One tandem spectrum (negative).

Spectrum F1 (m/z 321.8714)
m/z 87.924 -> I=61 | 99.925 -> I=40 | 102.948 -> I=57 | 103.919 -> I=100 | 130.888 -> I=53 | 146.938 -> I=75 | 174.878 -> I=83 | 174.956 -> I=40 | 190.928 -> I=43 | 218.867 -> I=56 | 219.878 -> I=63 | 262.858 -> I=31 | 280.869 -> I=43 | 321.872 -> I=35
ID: Likely iron adduct ion: FeC6H2O10S-. (p = 0.55). Eluted at 8 s. Energy setting: 40.

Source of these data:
Source: Edwardsiella tarda
Acquired on: Agilent 6470A
Preparation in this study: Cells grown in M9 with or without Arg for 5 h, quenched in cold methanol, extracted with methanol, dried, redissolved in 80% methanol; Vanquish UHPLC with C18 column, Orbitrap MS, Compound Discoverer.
Time: 5 h
Medium: M9 minimal medium
Strain: ATCC 15947
Treatment: exogenous L-arginine
Material: Bacterial cells
Project: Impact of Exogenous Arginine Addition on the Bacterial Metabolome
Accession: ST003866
